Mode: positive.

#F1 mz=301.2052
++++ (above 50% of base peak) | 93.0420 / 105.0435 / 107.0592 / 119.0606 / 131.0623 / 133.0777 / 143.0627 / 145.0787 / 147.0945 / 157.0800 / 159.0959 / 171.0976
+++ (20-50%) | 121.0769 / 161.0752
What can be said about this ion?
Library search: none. No formula scored well. RT 5.2 min.

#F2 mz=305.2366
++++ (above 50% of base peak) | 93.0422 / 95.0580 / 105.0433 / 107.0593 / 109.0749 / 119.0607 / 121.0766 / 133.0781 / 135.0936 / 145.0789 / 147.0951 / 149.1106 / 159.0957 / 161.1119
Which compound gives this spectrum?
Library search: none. No formula scored well. RT 5.3 min.

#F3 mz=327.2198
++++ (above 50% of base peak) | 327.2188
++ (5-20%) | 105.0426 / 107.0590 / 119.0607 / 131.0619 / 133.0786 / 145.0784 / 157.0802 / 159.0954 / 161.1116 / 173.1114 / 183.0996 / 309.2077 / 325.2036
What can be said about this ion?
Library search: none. No formula scored well. Mass differences fit H2O to 309.2077. By mass alone: 119.0607 C7H7N2+. RT 5.3 min.

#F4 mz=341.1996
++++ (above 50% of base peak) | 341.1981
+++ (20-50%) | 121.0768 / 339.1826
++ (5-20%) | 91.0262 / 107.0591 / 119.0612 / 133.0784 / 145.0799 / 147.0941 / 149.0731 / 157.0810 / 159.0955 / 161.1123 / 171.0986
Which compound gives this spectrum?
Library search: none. No formula scored well. RT 5.4 min.

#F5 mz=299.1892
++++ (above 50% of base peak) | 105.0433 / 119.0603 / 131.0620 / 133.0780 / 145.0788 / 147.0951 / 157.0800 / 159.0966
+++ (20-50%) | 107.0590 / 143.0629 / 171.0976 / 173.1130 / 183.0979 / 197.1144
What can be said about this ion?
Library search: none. No formula scored well. RT 5.4 min.

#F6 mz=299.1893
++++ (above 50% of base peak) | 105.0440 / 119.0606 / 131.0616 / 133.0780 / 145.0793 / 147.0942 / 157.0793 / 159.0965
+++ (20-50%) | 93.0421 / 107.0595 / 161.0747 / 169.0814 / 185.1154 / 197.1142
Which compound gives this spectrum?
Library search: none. No formula scored well. RT 5.5 min.

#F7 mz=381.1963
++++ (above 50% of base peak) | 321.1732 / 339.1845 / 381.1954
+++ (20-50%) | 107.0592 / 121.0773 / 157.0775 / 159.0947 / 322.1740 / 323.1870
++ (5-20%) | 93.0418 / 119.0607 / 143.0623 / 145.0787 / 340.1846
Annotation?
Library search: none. No formula scored well. Mass differences fit C2H2O to 339.1845. By mass alone: 119.0607 C7H7N2+. RT 5.5 min.

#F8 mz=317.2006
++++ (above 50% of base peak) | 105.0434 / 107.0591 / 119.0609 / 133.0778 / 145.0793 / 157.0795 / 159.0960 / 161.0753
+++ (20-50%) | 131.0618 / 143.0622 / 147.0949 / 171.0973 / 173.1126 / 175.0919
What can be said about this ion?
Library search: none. No formula scored well. By mass alone: 119.0609 C7H7N2+. RT 5.5 min.

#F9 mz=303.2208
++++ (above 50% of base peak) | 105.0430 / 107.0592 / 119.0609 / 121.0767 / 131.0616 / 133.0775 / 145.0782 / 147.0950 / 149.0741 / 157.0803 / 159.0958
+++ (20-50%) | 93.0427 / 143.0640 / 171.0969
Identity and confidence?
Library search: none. No formula scored well. RT 5.5 min.

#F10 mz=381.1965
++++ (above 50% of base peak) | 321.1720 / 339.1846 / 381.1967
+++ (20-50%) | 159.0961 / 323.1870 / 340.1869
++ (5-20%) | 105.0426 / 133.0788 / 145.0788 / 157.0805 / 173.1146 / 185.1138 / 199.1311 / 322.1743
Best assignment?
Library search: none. No formula scored well. Mass differences fit C2H2O to 339.1846. RT 5.5 min.

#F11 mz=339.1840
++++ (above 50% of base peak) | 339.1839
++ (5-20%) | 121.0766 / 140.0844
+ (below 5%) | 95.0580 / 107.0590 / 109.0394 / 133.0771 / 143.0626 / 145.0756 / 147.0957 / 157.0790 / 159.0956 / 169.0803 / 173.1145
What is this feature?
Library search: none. No formula scored well. By mass alone: 109.0394 C5H5N2O+. RT 5.5 min.

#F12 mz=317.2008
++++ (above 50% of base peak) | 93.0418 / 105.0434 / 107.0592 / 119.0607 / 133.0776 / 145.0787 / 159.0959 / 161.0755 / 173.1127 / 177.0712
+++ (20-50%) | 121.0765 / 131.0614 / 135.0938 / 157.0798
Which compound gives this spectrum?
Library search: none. No formula scored well. By mass alone: 119.0607 C7H7N2+. RT 5.5 min.

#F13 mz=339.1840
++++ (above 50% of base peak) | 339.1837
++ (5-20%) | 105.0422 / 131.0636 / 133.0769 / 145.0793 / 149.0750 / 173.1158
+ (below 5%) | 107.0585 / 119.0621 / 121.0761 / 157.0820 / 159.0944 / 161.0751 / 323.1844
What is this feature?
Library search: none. No formula scored well. RT 5.5 min.

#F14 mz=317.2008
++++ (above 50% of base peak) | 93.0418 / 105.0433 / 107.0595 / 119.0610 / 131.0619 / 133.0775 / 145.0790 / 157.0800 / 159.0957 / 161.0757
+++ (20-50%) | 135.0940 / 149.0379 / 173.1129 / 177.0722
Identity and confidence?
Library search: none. No formula scored well. RT 5.5 min.

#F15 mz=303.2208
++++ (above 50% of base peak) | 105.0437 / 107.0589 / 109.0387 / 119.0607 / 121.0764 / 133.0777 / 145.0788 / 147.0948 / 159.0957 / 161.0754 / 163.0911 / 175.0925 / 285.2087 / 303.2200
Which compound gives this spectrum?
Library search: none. No formula scored well. Mass differences fit H2O to 285.2087. RT 5.5 min.

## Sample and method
Source: Lobophytum sp.
MS platform: maXis
Sample: material: soft coral extract
Project: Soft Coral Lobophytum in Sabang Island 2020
